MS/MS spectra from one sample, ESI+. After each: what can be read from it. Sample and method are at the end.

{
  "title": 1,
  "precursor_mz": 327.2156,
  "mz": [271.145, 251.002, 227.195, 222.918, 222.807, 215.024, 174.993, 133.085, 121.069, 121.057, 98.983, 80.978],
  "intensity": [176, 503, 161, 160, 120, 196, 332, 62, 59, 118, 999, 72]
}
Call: Tentative composition C18H31O5+. This spectrum alone may not be enough to confirm it. Observed at 2.4 min.

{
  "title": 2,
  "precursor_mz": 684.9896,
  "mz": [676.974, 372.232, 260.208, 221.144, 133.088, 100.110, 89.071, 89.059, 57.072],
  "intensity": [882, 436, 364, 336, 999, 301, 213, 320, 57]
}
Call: Low-mass fragments fit 89.071 C3H9N2O+, 89.059 C4H9O2+. Often a marker: 89.059 (polyethylene glycol unit); isomers are possible. Formula: undetermined. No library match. Observed at 2.0 min.

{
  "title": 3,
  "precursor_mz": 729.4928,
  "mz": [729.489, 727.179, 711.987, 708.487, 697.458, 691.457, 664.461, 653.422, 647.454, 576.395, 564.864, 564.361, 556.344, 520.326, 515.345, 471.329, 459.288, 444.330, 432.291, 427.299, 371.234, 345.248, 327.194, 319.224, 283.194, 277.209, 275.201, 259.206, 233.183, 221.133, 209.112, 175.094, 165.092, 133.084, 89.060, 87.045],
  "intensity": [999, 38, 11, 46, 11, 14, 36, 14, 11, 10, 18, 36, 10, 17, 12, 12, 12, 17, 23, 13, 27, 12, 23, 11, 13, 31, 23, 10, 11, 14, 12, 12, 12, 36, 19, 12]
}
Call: Low-mass fragments fit 89.060 C4H9O2+, 87.045 C4H7O2+. Often a marker: 89.060 (polyethylene glycol unit); isomers are possible. Formula: undetermined. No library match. Observed at 2.3 min.

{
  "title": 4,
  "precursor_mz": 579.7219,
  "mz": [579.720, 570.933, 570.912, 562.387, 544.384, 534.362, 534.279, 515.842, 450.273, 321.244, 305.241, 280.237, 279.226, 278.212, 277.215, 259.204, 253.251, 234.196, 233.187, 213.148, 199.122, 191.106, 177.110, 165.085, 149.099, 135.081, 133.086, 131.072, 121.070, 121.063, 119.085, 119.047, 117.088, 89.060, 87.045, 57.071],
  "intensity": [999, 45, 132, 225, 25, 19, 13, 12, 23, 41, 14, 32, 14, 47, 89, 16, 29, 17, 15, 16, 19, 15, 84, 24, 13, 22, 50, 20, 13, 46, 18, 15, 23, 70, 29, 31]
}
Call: Low-mass fragments fit 135.081 C9H11O+, 89.060 C4H9O2+, 87.045 C4H7O2+. Often a marker: 89.060 (polyethylene glycol unit); isomers are possible. Formula: undetermined. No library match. Observed at 2.7 min.

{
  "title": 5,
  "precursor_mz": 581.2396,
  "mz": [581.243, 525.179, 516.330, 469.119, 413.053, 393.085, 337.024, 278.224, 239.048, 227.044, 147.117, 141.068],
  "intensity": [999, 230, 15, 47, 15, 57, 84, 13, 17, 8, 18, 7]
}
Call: Losses from the precursor: C4H8 to 525.179. Low-mass fragments fit 147.117 C11H15+. Formula candidates: C25H41O15+ 0.15. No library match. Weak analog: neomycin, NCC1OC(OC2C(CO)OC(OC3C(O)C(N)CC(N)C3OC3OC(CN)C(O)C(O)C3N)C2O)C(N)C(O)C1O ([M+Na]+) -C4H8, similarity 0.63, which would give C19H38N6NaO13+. Observed at 2.6 min.

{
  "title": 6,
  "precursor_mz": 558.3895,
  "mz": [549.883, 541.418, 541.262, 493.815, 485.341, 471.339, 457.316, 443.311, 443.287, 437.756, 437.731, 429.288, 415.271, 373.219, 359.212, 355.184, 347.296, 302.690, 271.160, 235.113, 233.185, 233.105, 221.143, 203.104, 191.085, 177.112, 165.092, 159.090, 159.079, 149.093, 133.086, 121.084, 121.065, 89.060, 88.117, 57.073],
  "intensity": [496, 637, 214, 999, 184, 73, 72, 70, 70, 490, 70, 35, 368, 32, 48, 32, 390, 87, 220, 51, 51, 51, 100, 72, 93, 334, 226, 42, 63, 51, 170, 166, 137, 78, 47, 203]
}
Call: Low-mass fragments fit 121.065 C8H9O+, 89.060 C4H9O2+. Formula: undetermined. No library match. Observed at 2.8 min.

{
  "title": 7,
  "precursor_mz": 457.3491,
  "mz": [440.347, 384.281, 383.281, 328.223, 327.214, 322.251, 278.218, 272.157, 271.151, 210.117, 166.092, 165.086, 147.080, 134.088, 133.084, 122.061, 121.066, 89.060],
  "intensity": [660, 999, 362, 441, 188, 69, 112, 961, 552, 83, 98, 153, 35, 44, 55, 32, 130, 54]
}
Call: Likely formula C24H50O6 ([M+Na]+, ion C24H50NaO6+). This ion alone may not settle the call. Confidence 0.84. Observed at 2.6 min.
Annotated peaks: m/z 327.214 C16H32NaO5+; m/z 271.151 C12H24NaO5+

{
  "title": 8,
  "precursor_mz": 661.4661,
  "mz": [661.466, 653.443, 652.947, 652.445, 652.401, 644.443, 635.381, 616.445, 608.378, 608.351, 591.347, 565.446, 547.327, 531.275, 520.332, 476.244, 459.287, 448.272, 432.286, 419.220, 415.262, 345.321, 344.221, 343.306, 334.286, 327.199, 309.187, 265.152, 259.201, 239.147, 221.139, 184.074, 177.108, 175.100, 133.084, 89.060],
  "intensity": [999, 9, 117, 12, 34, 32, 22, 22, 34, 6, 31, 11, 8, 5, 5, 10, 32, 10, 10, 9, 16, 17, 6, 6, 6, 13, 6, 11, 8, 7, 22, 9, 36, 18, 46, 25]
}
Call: Losses from the precursor: NH3 to 644.443, CH3NO to 616.445. Low-mass fragments fit 89.060 C4H9O2+. Often a marker: 89.060 (polyethylene glycol unit); isomers are possible. Formula: undetermined. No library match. Observed at 2.1 min.

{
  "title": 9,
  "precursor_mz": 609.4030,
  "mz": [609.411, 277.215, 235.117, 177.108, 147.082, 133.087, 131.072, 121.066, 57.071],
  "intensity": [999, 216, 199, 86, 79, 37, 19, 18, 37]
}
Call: Low-mass fragments fit 121.066 C8H9O+, 57.071 C4H9+. Formula: undetermined. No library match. Observed at 2.8 min.

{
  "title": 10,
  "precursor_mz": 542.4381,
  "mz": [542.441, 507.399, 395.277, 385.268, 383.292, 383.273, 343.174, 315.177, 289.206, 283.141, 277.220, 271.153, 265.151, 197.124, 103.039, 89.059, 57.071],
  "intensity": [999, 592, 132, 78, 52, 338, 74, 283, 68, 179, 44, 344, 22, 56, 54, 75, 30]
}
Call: Losses from the precursor: H2O + NH3 to 507.399. Low-mass fragments fit 103.039 C4H7O3+, 89.059 C4H9O2+, 57.071 C4H9+. Formula: undetermined. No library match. Observed at 3.0 min.

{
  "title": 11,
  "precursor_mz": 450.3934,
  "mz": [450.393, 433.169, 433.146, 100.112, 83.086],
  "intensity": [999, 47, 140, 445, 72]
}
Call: Tentative composition C28H52NO3+. Confidence 0.61. Observed at 2.6 min.
Annotated peaks: m/z 450.393 C28H52NO3+ precursor; m/z 100.112 C6H14N+; m/z 83.086 C6H11+

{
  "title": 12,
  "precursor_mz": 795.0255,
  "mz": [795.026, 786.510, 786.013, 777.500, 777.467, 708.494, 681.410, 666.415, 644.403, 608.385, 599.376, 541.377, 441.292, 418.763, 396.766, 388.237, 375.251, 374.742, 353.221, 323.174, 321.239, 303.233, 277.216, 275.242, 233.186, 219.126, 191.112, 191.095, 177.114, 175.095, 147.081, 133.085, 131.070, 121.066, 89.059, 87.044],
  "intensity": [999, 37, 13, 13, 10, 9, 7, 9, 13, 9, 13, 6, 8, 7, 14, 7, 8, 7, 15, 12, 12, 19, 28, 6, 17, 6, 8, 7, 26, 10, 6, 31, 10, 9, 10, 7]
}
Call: Low-mass fragments fit 89.059 C4H9O2+, 87.044 C4H7O2+. Often a marker: 89.059 (polyethylene glycol unit); isomers are possible. Formula: undetermined. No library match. Observed at 2.3 min.

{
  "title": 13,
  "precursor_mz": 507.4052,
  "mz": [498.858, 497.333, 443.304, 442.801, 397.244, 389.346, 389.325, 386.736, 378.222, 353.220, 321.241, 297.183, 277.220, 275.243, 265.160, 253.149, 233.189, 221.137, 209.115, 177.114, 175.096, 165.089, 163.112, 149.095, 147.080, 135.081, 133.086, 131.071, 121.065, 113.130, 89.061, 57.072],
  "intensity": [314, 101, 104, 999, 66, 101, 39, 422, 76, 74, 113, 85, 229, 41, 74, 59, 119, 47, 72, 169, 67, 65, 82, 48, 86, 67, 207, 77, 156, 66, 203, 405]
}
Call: Low-mass fragments fit 135.081 C9H11O+, 89.061 C4H9O2+. Often a marker: 89.061 (polyethylene glycol unit); isomers are possible. Formula: undetermined. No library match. Observed at 2.9 min.

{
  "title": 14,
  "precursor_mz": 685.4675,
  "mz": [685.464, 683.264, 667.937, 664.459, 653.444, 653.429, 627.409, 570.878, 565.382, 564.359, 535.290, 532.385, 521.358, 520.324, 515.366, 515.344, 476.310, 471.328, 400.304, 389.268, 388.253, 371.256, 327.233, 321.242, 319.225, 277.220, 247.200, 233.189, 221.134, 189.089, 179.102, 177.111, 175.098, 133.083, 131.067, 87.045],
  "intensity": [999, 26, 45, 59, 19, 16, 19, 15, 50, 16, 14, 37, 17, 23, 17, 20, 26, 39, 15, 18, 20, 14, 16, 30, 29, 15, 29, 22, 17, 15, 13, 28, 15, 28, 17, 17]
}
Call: Losses from the precursor: CH4O to 653.444. Low-mass fragments fit 87.045 C4H7O2+. Formula: undetermined. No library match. Observed at 2.4 min.

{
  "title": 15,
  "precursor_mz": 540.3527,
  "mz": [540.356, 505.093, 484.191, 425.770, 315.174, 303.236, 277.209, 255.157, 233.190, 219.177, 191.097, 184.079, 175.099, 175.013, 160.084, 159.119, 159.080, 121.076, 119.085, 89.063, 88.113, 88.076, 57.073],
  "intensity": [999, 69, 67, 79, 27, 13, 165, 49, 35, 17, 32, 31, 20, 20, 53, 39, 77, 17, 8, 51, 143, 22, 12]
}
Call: Low-mass fragments fit 88.113 C5H14N+, 88.076 C4H10NO+. Formula: undetermined. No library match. Observed at 2.8 min.

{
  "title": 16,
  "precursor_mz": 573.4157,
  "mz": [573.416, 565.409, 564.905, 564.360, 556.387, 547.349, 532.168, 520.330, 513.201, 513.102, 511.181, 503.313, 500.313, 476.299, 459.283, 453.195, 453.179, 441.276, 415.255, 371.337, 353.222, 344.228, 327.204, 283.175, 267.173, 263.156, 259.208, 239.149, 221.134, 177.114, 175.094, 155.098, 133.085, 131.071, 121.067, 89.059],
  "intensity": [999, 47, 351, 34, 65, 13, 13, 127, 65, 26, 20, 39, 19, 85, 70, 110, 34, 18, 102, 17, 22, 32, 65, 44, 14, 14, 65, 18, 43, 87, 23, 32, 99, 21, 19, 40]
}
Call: Losses from the precursor: NH3 to 556.387. Low-mass fragments fit 89.059 C4H9O2+. Formula: undetermined. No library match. Observed at 2.1 min.

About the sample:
Source: Rattus norvegicus
Sample metadata: material: isolated skeletal muscle mitochondria (gastrocnemius); method: positive mode; treatment: rest (no exercise); strain: high capacity runner (HCR)
Dataset: Metabolomics Workbench ST000671 - GNPS - LCR/HCR rat mitochondrial study
